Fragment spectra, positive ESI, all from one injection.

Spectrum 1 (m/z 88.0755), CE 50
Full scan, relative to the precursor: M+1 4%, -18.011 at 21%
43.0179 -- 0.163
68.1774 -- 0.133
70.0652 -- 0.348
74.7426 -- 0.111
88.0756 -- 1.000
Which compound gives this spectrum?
C4H10NO+; most likely C4H9NO as [M+H]+. No structure assigned. Confidence 0.88. Eluted at 19.5 min.
Ranked candidates for C4H9NO [M+H]+: Dimethylacetamide, CC(=O)N(C)C, p=0.24; 3-aminobutan-2-one, CC(=O)C(C)N, p=0.07; pyrrolidin-3-ol, OC1CCNC1, p=0.04; 2-(1-Aziridinyl)ethanol, OCCN1CC1, p=0.03; something else, p=0.62
Peaks: 88.0756 = C4H10NO+ (precursor); 70.0652 = C4H8N+ (H2O lost); 43.0179 = C2H3O+ (C2H7N lost)

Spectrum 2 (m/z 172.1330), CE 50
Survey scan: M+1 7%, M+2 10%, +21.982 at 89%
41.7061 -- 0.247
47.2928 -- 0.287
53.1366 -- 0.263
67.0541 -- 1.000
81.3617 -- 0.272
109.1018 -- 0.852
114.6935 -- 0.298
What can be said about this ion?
The ion is C9H18NO2+. Confidence 1.00. Eluted at 19.5 min.
Peaks: 109.1018 = C8H13+ (CH5NO2 lost); 67.0541 = C5H7+ (C4H11NO2 lost)

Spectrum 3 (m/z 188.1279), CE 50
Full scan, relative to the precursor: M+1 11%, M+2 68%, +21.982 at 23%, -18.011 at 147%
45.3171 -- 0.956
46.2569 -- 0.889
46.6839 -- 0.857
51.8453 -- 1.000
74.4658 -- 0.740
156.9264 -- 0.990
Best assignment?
Ion formula probably C9H18NO3+. This scan alone may not settle the call. Much of the strong signal is not assigned to this ion. Eluted at 19.5 min.

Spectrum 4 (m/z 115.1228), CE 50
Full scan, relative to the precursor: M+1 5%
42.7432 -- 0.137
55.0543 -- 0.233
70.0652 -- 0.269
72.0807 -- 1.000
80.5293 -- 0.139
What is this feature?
C6H15N2+; most likely C6H14N2 as [M+H]+. No structure assigned. Confidence 0.74. Eluted at 19.5 min.
Ranked candidates for C6H14N2 [M+H]+: 2,4,5-trimethylimidazolidine, CC1NC(C)C(C)N1, p=0.05; 2-methyl-1,3-diazepane, CC1NCCCCN1, p=0.04; N'-ethenylbutane-1,4-diamine, C=CNCCCCN, p=0.04; 2-(aziridin-1-yl)-2-methylpropan-1-amine, CC(C)(CN)N1CC1, p=0.03; something else, p=0.84
Peaks: 72.0807 = C4H10N+ (C2H5N lost); 70.0652 = C4H8N+ (C2H7N lost); 55.0543 = C4H7+ (C2H8N2 lost)

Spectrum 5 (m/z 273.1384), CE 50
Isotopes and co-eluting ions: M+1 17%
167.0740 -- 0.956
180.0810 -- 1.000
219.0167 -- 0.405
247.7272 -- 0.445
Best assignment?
The ion is C19H17N2+. This scan alone may not settle the call. Eluted at 19.5 min.

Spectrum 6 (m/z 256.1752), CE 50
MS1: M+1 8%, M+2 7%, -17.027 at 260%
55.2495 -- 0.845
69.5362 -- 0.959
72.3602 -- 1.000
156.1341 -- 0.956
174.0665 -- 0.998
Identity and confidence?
The ion is C10H26NO6+. Another ion of the same compound would help confirm this. Much of the strong signal is not assigned to this ion. Eluted at 19.5 min.

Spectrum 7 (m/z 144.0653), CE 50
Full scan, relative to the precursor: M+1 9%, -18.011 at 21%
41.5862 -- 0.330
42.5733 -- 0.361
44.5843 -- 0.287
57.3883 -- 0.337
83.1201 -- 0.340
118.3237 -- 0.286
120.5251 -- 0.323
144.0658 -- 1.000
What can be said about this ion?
The ion is C6H10NO3+. This scan alone may not settle the call. Much of the strong signal is not assigned to this ion. Eluted at 19.5 min.

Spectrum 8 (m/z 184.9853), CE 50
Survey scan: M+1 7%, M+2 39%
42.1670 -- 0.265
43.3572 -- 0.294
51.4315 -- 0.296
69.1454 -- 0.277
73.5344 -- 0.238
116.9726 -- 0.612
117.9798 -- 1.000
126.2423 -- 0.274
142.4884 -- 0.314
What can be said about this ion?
Reads as inorganic or metal-containing ion. This scan alone may not settle the call. Confidence 0.78. Eluted at 19.5 min.

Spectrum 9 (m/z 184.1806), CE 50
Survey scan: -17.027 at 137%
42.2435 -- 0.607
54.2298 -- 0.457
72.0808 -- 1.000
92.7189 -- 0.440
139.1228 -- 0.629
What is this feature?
The ion is C10H22N3+. This scan alone may not settle the call. Confidence 0.98. Eluted at 19.5 min.
Peaks: 139.1228 = C8H15N2+ (C2H7N lost); 72.0808 = C4H10N+ (C6H12N2 lost)

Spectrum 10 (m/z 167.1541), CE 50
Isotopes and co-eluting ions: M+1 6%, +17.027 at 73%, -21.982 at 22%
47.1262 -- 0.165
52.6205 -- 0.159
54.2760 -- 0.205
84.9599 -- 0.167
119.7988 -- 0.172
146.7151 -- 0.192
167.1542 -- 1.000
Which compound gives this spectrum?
Ion formula probably C10H19N2+. This scan alone may not settle the call. Much of the strong signal is not assigned to this ion. Eluted at 19.5 min.

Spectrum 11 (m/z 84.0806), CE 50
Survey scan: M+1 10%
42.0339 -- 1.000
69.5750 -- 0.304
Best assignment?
The ion is C5H10N+. This scan alone may not settle the call. Confidence 0.98. Eluted at 19.5 min.
Ranked candidates for C5H9N [M+H]+: Pentanenitrile, CCCCC#N, p=0.14; something else, p=0.86
Peaks: 42.0339 = C2H4N+ (C3H6 lost)

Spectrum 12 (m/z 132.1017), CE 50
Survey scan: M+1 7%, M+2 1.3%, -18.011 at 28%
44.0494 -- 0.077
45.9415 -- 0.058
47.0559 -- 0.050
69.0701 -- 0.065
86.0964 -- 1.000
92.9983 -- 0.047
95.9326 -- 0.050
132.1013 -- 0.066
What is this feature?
[M+H]+ of C6H13NO2; probably Leucine, CC(C)CC(N)C(=O)O or a near isomer. Class: Carboxylic acids and derivatives. Confidence 0.81. Eluted at 19.5 min.
Ranked candidates for C6H13NO2 [M+H]+: Leucine, CC(C)CC(N)C(=O)O, p=0.81; something else, p=0.19
Peaks: 132.1013 = C6H14NO2+ (precursor); 86.0964 = C5H12N+ (CH2O2 lost); 69.0701 = C5H9+ (CH5NO2 lost); 44.0494 = C2H6N+ (C4H8O2 lost)

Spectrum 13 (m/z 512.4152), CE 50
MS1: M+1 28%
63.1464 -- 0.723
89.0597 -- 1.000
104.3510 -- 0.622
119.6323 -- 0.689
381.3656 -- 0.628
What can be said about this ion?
Ion formula probably C26H58NO8+. This scan alone may not settle the call. Much of the strong signal is not assigned to this ion. Eluted at 19.5 min.

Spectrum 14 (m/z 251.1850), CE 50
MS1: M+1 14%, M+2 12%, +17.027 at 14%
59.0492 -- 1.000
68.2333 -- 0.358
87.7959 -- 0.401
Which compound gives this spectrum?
The ion is C12H27O5+. This scan alone may not settle the call. Confidence 0.91. Eluted at 19.5 min.
Ranked candidates for C12H26O5 [M+H]+: Tetrapropylene glycol, CC(O)COC(C)COC(C)COC(C)CO, p=0.30; something else, p=0.70
Peaks: 59.0492 = C3H7O+ (C9H20O4 lost)

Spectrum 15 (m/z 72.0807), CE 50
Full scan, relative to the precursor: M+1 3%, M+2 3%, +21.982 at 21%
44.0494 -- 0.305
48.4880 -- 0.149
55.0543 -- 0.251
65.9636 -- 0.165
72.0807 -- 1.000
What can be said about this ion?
C4H10N+; most likely C4H9N as [M+H]+. No structure assigned. Confidence 0.85. Eluted at 19.5 min.
Ranked candidates for C4H9N [M+H]+: Pyrrolidine, C1CCNC1, p=0.18; something else, p=0.82
Peaks: 72.0807 = C4H10N+ (precursor); 55.0543 = C4H7+ (NH3 lost); 44.0494 = C2H6N+ (C2H4 lost)

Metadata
Organism or sample type: Homo sapiens (uninfected)
Acquired on: Thermo Orbitrap Exploris 240
Sample metadata: material: red blood cells; health: uninfected; dose: 41 µM; time: 12 h; chromatography: HILIC; Atlantis Premier BEH Z-HILIC (100 x 2.1mm, 1.7um)
Project: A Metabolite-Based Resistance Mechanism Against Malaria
